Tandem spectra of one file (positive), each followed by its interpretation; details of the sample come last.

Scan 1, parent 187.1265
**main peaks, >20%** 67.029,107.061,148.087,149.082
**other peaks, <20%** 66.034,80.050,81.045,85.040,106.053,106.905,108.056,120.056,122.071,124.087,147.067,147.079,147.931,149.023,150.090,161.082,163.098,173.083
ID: No confident formula. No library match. Eluted at 11.3 min.

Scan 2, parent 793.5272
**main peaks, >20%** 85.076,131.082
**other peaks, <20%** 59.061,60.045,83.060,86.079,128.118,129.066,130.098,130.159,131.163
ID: By mass alone: 131.082 C5H11N2O2+, 130.159 C8H20N+, 85.076 C4H9N2+. No confident formula. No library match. Eluted at 11.2 min.

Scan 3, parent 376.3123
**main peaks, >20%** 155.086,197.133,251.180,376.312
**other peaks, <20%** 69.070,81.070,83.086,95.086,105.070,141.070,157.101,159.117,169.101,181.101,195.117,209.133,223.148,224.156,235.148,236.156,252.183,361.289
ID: By mass alone: 169.101 C13H13+, 159.117 C12H15+, 157.101 C12H13+, 155.086 C12H11+, 141.070 C11H9+, 105.070 C8H9+, 95.086 C7H11+, 83.086 C6H11+, 81.070 C6H9+, 69.070 C5H9+. No confident formula. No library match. Eluted at 11.2 min.

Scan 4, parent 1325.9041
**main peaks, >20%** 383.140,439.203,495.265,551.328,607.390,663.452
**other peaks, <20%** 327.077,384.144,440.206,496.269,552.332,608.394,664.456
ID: Ion formula probably C84H127O8P2+. This ion alone may not settle the call. Eluted at 11.2 min.

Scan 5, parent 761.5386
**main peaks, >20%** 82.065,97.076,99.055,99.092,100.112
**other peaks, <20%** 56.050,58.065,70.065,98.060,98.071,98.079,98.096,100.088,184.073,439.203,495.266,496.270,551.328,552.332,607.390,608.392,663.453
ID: By mass alone: 100.112 C6H14N+, 99.092 C5H11N2+, 99.055 C4H7N2O+, 98.096 C6H12N+, 98.071 C4H8N3+, 98.060 C5H8NO+, 97.076 C5H9N2+, 82.065 C5H8N+, 58.065 C3H8N+, 56.050 C3H6N+. No confident formula. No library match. Eluted at 11.2 min.

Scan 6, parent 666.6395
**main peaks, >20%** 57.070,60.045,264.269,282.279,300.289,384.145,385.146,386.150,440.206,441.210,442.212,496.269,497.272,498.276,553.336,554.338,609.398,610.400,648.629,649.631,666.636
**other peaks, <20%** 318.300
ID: The ion is C42H84NO4+. Some main peaks are unassigned, so the spectrum may be mixed. Eluted at 11.2 min.

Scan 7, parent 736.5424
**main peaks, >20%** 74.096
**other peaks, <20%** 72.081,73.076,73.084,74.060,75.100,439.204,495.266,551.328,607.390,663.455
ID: By mass alone: 74.096 C4H12N+, 74.060 C3H8NO+, 73.076 C3H9N2+, 72.081 C4H10N+. No confident formula. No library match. Eluted at 11.2 min.

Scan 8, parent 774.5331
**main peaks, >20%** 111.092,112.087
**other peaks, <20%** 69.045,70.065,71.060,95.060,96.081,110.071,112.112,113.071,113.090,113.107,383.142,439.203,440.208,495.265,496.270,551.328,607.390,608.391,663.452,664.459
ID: By mass alone: 113.107 C6H13N2+, 112.087 C5H10N3+, 111.092 C6H11N2+, 110.071 C5H8N3+, 70.065 C4H8N+. No confident formula. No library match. Eluted at 11.2 min.

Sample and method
Sample origin: Alternaria
Instrument: Q Exactive
Study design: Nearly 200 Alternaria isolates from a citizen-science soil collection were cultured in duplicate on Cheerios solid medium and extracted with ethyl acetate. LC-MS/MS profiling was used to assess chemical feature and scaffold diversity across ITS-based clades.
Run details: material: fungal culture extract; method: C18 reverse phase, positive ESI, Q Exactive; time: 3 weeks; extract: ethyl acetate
Title: Chemical and Genetic Fungal Diversity
